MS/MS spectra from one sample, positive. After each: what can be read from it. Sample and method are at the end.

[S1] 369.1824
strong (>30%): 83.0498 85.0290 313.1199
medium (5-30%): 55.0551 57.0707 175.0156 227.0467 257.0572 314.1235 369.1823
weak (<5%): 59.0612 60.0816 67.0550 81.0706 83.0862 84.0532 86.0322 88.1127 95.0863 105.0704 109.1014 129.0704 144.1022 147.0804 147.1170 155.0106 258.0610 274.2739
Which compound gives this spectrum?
Mass differences fit C4H8 to 313.1199. Low-mass fragments fit 85.0290 C4H5O2+, 83.0498 C5H7O+, 57.0707 C4H9+, 55.0551 C4H7+. Candidate ion formulas, none certain: C19H30O5P+ 0.49; C21H25N2O4+ 0.09. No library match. Retention time: 57 s.

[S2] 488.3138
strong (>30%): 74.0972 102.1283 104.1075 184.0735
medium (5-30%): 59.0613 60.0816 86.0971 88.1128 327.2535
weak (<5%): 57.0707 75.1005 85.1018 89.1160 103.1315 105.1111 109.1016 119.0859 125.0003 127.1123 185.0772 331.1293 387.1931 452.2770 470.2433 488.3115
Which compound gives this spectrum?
Low-mass fragments fit 104.1075 C5H14NO+, 102.1283 C6H16N+, 88.1128 C5H14N+, 86.0971 C5H12N+, 74.0972 C4H12N+, 60.0816 C3H10N+, 59.0613 C2H7N2+. No formula scored well. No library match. Retention time: 59 s.

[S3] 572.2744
strong (>30%): 83.0498 [C5H7O+] 127.0158 184.0735 189.0313 227.0680 401.2089 527.2177 [C24H41KO8P+ loss of C2H7N]
medium (5-30%): 71.0500 [C4H7O+] 74.0972 [C4H12N+] 86.0971 [C5H12N+] 101.0603 [C5H9O2+] 104.1075 [C5H14NO+] 179.0467 186.0581 197.0573 241.0627 245.0938 402.2113 528.2206
weak (<5%): 55.0551 57.0707 [C4H9+] 89.0603 [C4H9O2+] 113.0004 125.0002 190.0354 228.0718 246.0975 401.2610
Which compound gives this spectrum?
Probably PC 18:2, C26H48NO8P, as [M+K]+. Another ion of the same compound would help confirm this. Confidence 0.76. Retention time: 55 s.

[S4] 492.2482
strong (>30%): 59.0612 88.1127 [C5H14N+] 104.1075 [C5H14NO+] 492.2493 [C21H44KNO7P+ (precursor)]
medium (5-30%): 86.0971 [C5H12N+] 184.0739 433.1758 [C18H35KO7P+ loss of C3H9N] 451.1641
weak (<5%): 60.0816 71.0736 74.0972 83.0499 85.0288 91.9360 102.1283 105.1107 149.0236 162.9559 165.0311 175.0155 331.1307 395.1027 434.1815 447.2048 454.3559
Best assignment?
Probably LPC 13:0, C21H44NO7P, as [M+K]+. Confidence 0.75. Retention time: 60 s.

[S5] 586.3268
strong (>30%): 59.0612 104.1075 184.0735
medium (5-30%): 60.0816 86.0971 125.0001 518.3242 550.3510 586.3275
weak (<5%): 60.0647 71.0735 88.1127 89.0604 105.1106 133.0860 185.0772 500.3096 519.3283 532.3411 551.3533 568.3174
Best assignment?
Low-mass fragments fit 104.1075 C5H14NO+, 86.0971 C5H12N+, 60.0816 C3H10N+, 59.0612 C2H7N2+. No formula scored well. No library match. Retention time: 58 s.

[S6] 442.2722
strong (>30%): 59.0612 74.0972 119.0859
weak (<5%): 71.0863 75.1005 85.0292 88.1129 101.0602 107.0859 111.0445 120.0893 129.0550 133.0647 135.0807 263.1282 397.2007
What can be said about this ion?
Low-mass fragments fit 119.0859 C9H11+, 74.0972 C4H12N+, 59.0612 C2H7N2+. Candidate ion formulas, none certain: C22H40N3O4S+ 0.12. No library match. Retention time: 59 s.

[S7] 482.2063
strong (>30%): 331.1302 433.1537 [C19H31O7P2+ loss of CH7NO] 465.1800 [C20H35O8P2+ loss of NH3]
medium (5-30%): 83.0498 [C5H7O+] 117.0102 147.0205 [C5H8O3P+] 165.0310 [C5H10O4P+] 175.0154 [C6H8O4P+] 181.0259 [C5H10O5P+] 275.0678 321.0285 332.1333 377.0913 387.1928 408.1052 409.1165 466.1836
weak (<5%): 57.0707 [C4H9+] 71.0499 97.0054 147.1167 227.0466 231.0780 [C10H16O4P+] 313.1199 369.1824 [C19H30O5P+ loss of CH8NO3P] 388.1965 434.1572 464.1677
What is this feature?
Best ion formula, uncertain: C20H38NO8P2+. Confidence 0.72. Retention time: 53 s.

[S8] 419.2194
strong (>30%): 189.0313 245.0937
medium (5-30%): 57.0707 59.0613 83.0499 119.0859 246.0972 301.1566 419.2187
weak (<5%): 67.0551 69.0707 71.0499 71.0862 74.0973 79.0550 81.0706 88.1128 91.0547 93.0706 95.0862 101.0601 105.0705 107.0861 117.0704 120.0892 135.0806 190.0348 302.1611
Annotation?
Low-mass fragments fit 119.0859 C9H11+, 83.0499 C5H7O+, 59.0613 C2H7N2+, 57.0707 C4H9+. No formula scored well. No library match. Retention time: 56 s.

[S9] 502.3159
strong (>30%): 59.0612 88.1127 116.1437
medium (5-30%): 71.0499 [C4H7O+] 74.0972 95.0862 [C7H11+] 101.0603 [C5H9O2+] 102.1283 104.1074 115.1232 119.0858 [C9H11+] 129.0549 [C6H9O3+] 133.0649 [C9H9O+] 133.1016 [C10H13+] 135.0808 [C9H11O+] 161.1326 [C12H17+] 329.2346 [C18H33O5+ loss of C11H11NO]
weak (<5%): 69.0342 71.0863 72.0817 89.1162 99.0443 103.1318 107.0860 111.0443 117.1472 360.2608 457.2610 [C27H37O6+ loss of C2H7N]
Best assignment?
Best ion formula, uncertain: C29H44NO6+. A better scan would help confirm this. Confidence 0.65. Retention time: 60 s.

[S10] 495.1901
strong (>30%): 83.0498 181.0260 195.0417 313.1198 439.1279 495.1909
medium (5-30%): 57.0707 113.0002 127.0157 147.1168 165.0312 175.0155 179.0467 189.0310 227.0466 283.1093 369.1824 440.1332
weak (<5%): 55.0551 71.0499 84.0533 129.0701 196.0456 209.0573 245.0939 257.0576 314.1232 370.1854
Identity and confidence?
Mass differences fit C4H8 to 439.1279. Low-mass fragments fit 147.1168 C11H15+, 83.0498 C5H7O+, 57.0707 C4H9+, 55.0551 C4H7+. Candidate ion formulas, none certain: C21H37O9P2+ 0.29. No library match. Retention time: 53 s.

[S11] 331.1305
strong (>30%): 83.0499 [C5H7O+] 175.0155 331.1312 [C12H24N2NaO5S+ (precursor)]
medium (5-30%): 57.0707 [C4H9+] 59.0613 [C2H7N2+] 67.0550 [C5H7+] 69.0705 [C5H9+] 71.0499 [C4H7O+] 71.0864 [C5H11+] 79.0549 [C6H7+] 81.0706 [C6H9+] 91.0548 [C7H7+] 93.0705 [C7H9+] 99.0446 [C5H7O2+] 101.0602 [C5H9O2+] 105.0705 [C8H9+] 117.0702 [C9H9+] 129.0547 [C6H9O3+] 129.0699 [C10H9+] 131.0858 [C10H11+] 145.1014 [C11H13+ loss of CH11N2NaO5S] 159.0804 [C11H11O+ loss of CH13N2NaO4S] 187.1485 231.0787 [C7H16N2NaO3S+ loss of C5H8O2] 245.0715 273.0662 275.0675 [C8H16N2NaO5S+ loss of C4H8] 299.2003
Best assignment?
Best ion formula, uncertain: C12H24N2NaO5S+. This spectrum alone may not be enough to confirm it. Confidence 0.66. Retention time: 56 s.

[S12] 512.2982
strong (>30%): 184.0734
medium (5-30%): 86.0970 [C5H12N+] 104.1075 [C5H14NO+] 125.0000 [C2H6O4P+] 454.2928 [C21H45NO7P+ loss of C2H2O2] 512.2988 [C23H47NO9P+ (precursor)]
weak (<5%): 60.0816 71.0499 83.0499 181.0262 185.0771 195.0417 436.2838 495.1909
Annotation?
A weak lead: LPC 15:1;O2 or its isomer PC O-15:1;O2, C23H46NO9P, [M+H]+. Confidence 0.89. Retention time: 60 s.

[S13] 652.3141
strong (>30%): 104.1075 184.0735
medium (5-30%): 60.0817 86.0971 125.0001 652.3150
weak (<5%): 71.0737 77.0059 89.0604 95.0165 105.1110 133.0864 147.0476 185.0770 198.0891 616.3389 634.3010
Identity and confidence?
Low-mass fragments fit 104.1075 C5H14NO+, 86.0971 C5H12N+, 60.0817 C3H10N+. No formula scored well. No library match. Retention time: 57 s.

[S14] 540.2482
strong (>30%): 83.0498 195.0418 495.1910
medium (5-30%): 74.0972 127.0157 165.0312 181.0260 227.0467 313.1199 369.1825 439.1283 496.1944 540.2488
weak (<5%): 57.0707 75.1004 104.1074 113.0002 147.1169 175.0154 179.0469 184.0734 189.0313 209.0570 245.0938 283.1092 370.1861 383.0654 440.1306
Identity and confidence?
Mass differences fit C2H7N to 495.1910. Low-mass fragments fit 83.0498 C5H7O+, 74.0972 C4H12N+. No formula scored well. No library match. Retention time: 53 s.

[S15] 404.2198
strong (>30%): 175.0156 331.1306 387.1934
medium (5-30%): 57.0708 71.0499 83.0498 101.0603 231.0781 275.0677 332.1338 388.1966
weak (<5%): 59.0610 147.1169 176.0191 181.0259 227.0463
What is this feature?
Likely metal adduct ion. Confidence 0.57. Retention time: 55 s.

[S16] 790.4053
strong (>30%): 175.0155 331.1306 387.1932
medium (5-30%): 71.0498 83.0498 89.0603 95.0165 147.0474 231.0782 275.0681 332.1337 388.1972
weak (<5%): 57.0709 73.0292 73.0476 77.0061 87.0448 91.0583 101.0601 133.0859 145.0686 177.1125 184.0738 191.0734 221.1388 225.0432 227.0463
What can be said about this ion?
Low-mass fragments fit 89.0603 C4H9O2+, 83.0498 C5H7O+, 71.0498 C4H7O+. No formula scored well. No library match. Retention time: 56 s.

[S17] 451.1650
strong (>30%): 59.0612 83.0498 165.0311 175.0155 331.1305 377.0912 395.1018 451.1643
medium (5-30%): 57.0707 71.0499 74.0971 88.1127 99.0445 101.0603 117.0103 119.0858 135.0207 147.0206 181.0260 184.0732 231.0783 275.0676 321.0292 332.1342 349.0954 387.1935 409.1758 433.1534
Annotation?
Low-mass fragments fit 119.0858 C9H11+, 88.1127 C5H14N+, 83.0498 C5H7O+, 74.0971 C4H12N+, 71.0499 C4H7O+, 59.0612 C2H7N2+, 57.0707 C4H9+. No formula scored well. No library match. Retention time: 59 s.

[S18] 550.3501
strong (>30%): 184.0735
medium (5-30%): 59.0612 86.0971 [C5H12N+] 88.1127 [C5H14N+] 104.1075 [C5H14NO+] 125.0001 [C2H6O4P+] 518.3248 [C26H49NO7P+ loss of CH4O]
weak (<5%): 60.0816 [C3H10N+] 185.0773 500.3145 519.3277
What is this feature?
Best ion formula, uncertain: C27H53NO8P+. Confidence 0.65. Retention time: 60 s.
Candidates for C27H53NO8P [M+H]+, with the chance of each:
- CCCCCCCCC=CCCCCCCCC(=O)OCC(COP(=O)(O)OCC[N+](C)(C)C)OC=O: 0.05
- none of these: 0.95

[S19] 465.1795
strong (>30%): 83.0498 [C5H7O+] 117.0103 175.0155 [C6H8O4P+] 331.1305 377.0913 [C15H23O7P2+ loss of C5H12O] 387.1932 433.1539 [C19H31O7P2+ loss of CH4O] 465.1802 [C20H35O8P2+ (precursor)]
medium (5-30%): 57.0707 [C4H9+] 71.0498 [C4H7O+] 97.0054 [CH6O3P+] 101.0603 [C5H9O2+] 147.0206 [C5H8O3P+] 147.1168 [C11H15+] 165.0311 [C5H10O4P+] 181.0260 [C5H10O5P+] 227.0465 [C10H12O4P+] 231.0778 [C10H16O4P+] 275.0675 313.1195 [C15H22O5P+ loss of C5H13O3P] 321.0290 [C11H15O7P2+ loss of C9H20O] 332.1338 369.1830 [C19H30O5P+ loss of CH5O3P] 388.1951 408.1053 409.1168 [C16H27O8P2+ loss of C4H8] 434.1582
weak (<5%): 88.1127
Which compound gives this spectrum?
Best ion formula, uncertain: C20H35O8P2+. Another ion of the same compound would help confirm this. Confidence 0.69. Retention time: 53 s.

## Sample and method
Organism or sample type: Homo sapiens
Preparation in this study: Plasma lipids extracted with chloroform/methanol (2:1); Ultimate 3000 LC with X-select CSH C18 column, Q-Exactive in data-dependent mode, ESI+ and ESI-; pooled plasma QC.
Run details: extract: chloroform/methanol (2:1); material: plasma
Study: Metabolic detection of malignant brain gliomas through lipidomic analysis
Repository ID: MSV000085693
